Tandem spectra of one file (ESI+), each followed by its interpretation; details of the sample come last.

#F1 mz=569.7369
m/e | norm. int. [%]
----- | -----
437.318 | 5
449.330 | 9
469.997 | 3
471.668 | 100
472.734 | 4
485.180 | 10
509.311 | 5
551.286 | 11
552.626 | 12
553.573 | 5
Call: Likely inorganic or metal-containing ion. This scan alone may not settle the call. Retention time: 20 s.

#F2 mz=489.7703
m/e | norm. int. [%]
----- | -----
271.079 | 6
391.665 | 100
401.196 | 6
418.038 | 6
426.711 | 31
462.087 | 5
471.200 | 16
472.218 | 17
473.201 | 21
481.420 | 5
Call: Likely inorganic or metal-containing ion. This scan alone may not settle the call. Retention time: 45 s.

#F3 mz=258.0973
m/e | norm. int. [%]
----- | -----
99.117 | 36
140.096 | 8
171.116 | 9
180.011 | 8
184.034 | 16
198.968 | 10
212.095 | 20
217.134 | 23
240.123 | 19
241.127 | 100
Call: Low-mass fragments fit 99.117 C7H15+. Retention time: 49 s.

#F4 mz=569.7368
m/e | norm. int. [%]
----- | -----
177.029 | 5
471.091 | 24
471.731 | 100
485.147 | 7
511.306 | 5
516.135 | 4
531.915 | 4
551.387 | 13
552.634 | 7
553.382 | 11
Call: Likely inorganic or metal-containing ion. This scan alone may not settle the call. Retention time: 66 s.

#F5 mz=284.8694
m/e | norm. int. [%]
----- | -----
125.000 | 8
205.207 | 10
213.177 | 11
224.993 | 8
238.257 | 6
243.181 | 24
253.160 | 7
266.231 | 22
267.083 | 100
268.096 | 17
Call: Likely inorganic or metal-containing ion. This scan alone may not settle the call. Retention time: 90 s.

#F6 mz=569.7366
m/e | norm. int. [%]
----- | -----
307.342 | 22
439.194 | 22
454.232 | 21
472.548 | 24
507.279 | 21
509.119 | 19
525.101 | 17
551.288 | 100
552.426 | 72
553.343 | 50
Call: Likely inorganic or metal-containing ion. This scan alone may not settle the call. Retention time: 112 s.

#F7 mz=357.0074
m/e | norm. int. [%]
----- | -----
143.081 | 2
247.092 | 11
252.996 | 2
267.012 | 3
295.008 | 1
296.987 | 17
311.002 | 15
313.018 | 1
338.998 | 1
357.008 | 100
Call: Losses from the precursor: CH2O2 to 311.002, C2H4O2 to 296.987. Low-mass fragments fit 143.081 C6H11N2O2+. Retention time: 130 s.

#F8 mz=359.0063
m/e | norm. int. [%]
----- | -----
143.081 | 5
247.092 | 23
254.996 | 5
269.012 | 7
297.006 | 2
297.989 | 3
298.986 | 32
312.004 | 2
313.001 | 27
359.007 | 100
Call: Losses from the precursor: CH2O2 to 313.001, C2H4O2 to 298.986. Low-mass fragments fit 143.081 C6H11N2O2+. Retention time: 131 s.

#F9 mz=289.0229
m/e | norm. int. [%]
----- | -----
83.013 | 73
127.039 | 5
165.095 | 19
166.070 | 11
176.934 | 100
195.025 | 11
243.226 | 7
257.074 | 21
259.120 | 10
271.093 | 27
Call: The ion is C7H15O8P2+. This scan alone may not settle the call. Retention time: 145 s.

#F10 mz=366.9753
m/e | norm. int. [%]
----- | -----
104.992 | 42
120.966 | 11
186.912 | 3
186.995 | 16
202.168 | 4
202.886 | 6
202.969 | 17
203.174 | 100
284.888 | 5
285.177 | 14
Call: Likely salt cluster ion: C8H12O8Na4K+. Retention time: 168 s.

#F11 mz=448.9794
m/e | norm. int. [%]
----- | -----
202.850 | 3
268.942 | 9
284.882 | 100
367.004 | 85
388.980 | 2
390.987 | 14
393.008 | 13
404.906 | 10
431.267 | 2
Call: Likely inorganic or metal-containing ion. This scan alone may not settle the call. Retention time: 170 s.

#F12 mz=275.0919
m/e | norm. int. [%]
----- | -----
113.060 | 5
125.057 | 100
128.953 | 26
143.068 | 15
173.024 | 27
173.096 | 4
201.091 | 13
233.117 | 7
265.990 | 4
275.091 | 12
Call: Losses from the precursor: C2H2O3 to 201.091. Low-mass fragments fit 113.060 C6H9O2+. Retention time: 176 s.

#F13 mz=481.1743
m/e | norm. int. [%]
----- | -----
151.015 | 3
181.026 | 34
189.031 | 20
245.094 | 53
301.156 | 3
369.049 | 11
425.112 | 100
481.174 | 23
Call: Losses from the precursor: C4H8 to 425.112. Formula candidates: C20H35O9P2+, score 0.19. Retention time: 183 s.

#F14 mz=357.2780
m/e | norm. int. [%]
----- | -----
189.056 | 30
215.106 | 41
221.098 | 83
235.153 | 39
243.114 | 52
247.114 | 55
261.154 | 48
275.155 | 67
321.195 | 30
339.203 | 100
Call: No confident match or formula. Retention time: 221 s.

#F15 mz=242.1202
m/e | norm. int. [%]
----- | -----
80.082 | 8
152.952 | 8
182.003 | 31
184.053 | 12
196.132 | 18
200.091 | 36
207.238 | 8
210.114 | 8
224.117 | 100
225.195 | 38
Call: Best ion formula, uncertain: C12H20NO2S+. This scan alone may not settle the call. Some main peaks are unassigned, so the spectrum may be mixed. Retention time: 228 s.

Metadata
Organism: Homo sapiens
MS platform: LTQ Velos ETD
Run details: material: blood plasma; method: LC-MS/MS lipidomics positive mode; clinical group: undiagnosed disease network participant (proband or relative)
Title: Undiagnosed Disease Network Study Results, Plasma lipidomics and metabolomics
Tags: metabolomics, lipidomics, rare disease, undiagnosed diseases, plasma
